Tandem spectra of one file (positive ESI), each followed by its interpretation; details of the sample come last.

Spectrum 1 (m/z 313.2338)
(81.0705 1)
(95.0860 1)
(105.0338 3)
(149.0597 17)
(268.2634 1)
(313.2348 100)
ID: Tentative composition C16H34NaO4+. This ion alone may not settle the call. It comes off at 316 s.

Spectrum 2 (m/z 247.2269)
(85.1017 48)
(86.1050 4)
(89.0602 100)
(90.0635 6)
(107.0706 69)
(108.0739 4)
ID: [M+H]+ of C14H30O3; a weak lead is 2-(2-decoxyethoxy)ethanol, CCCCCCCCCCOCCOCCO or something close to it. Class: Organooxygen compounds. Estimated probability 0.61. It comes off at 316 s.
Candidates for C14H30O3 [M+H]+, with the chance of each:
  61% 2-(2-decoxyethoxy)ethanol, CCCCCCCCCCOCCOCCO
  5% 2-[2-(8-methylnonoxy)ethoxy]ethanol, CC(C)CCCCCCCOCCOCCO
  34% other
Annotated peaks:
  107.0706: C4H11O3+
  85.1017: C6H13+

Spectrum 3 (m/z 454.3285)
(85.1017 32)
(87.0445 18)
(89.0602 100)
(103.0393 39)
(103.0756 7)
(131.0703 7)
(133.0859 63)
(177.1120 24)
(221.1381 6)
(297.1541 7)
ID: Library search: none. Formula candidates: C22H49NO6P+ (score 0.62, explains 84%). The first would be C22H48NO6P as [M+H]+. If C22H49NO6P+: main product ions: 131.0703 C6H11O3+, 103.0756 C5H11O2+, 103.0393 C4H7O3+, 87.0445 C4H7O2+, 85.1017 C6H13+. It comes off at 317 s.

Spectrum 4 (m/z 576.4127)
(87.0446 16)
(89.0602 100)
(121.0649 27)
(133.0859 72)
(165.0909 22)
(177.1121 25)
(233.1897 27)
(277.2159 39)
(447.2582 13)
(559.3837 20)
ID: Tentatively Anapoe-X-114, CC(C)(C)CC(C)(C)c1ccc(OCCOCCOCCOCCOCCOCCOCCOCCO)cc1 (C30H54O9, [M+NH4]+). Estimated probability 0.52. It comes off at 317 s.
Candidates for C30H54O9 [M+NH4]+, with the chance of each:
  52% Anapoe-X-114, CC(C)(C)CC(C)(C)c1ccc(OCCOCCOCCOCCOCCOCCOCCOCCO)cc1
  11% CCCCCCCCc1ccc(OCCOCCOCCOCCOCCOCCOCCOCCO)cc1
  37% other
Annotated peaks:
  559.3837: C30H55O9+
  447.2582: C22H39O9+
  277.2159: C18H29O2+
  233.1897: C16H25O+
  177.1121: C8H17O4+
  165.0909: C10H13O2+
  121.0649: C8H9O+
  89.0602: C4H9O2+
  87.0446: C4H7O2+

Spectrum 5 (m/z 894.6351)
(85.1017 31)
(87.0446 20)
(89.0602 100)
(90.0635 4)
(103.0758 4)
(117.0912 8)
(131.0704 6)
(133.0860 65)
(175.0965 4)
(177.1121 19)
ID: [M+NH4]+ of C43H88O17; probably CCCCCCCCCCCOCCOCCOCCOCCOCCOCCOCCOCCOCCOCCOCCOCCOCCOCCOCCOCCO or a near isomer. Class: Organooxygen compounds. Estimated probability 0.70. It comes off at 317 s.
Candidates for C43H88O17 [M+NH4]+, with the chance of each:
  70% CCCCCCCCCCCOCCOCCOCCOCCOCCOCCOCCOCCOCCOCCOCCOCCOCCOCCOCCOCCO
  30% other
Annotated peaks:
  177.1121: C8H17O4+
  131.0704: C6H11O3+
  117.0912: C6H13O2+
  89.0602: C4H9O2+
  87.0446: C4H7O2+
  85.1017: C6H13+

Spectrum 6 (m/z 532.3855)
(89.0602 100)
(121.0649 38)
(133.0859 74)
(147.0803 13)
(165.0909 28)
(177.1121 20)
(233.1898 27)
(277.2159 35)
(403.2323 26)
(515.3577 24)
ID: [M+NH4]+ of C28H50O8, probably CC(C)(C)CC(C)(C)c1ccc(OCCOCCOCCOCCOCCOCCOCCO)cc1. Class: Benzene and substituted derivatives. Estimated probability 0.77. It comes off at 317 s.
Candidates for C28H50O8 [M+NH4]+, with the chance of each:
  77% CC(C)(C)CC(C)(C)c1ccc(OCCOCCOCCOCCOCCOCCOCCO)cc1
  23% other
Annotated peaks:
  515.3577: C28H51O8+
  403.2323: C20H35O8+ (piece *c1ccc(OCCOCCOCCOCCOCCOCCOCCO)cc1)
  277.2159: C18H29O2+ (piece *CCOCCOc1ccc(C(C)(C)CC(C)(C)C)cc1)
  233.1898: C16H25O+ (piece *CCOc1ccc(C(C)(C)CC(C)(C)C)cc1)
  165.0909: C10H13O2+
  147.0803: C10H11O+
  121.0649: C8H9O+

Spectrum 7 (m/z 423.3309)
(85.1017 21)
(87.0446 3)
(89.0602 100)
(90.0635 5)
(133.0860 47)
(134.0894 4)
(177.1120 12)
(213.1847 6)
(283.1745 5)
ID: [M+H]+ of C22H46O7; a weak lead is CCCCCCCCCCOCCOCCOCCOCCOCCOCCO or something close to it. Estimated probability 0.63. It comes off at 318 s.
Candidates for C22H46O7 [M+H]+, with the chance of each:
  63% CCCCCCCCCCOCCOCCOCCOCCOCCOCCO
  5% CCCCCC(CCC)COCCOCCOCCOCCOCCOCCO
  32% other
Annotated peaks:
  283.1745: C12H27O7+
  213.1847: C13H25O2+
  177.1120: C8H17O4+
  89.0602: C4H9O2+
  85.1017: C6H13+

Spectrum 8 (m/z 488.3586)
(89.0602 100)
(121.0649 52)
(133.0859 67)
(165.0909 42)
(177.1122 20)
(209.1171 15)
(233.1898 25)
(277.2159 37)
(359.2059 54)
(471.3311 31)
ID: Tentatively CC(C)(C)CC(C)(C)c1ccc(OCCOCCOCCOCCOCCOCCO)cc1 (C26H46O7, [M+NH4]+). Class: Benzene and substituted derivatives. Estimated probability 0.62. It comes off at 318 s.
Candidates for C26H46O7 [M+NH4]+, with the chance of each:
  62% CC(C)(C)CC(C)(C)c1ccc(OCCOCCOCCOCCOCCOCCO)cc1
  38% other
Annotated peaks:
  471.3311: C26H47O7+
  359.2059: C18H31O7+
  233.1898: C16H25O+
  209.1171: C12H17O3+
  165.0909: C10H13O2+
  121.0649: C8H9O+

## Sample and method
Listed for the study as a whole: Homo sapiens, environmental samples
Acquired on: Orbitrap (Q-Exactive)
Preparation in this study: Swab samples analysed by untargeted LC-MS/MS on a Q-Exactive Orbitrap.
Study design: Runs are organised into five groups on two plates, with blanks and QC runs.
Material: swab
Repository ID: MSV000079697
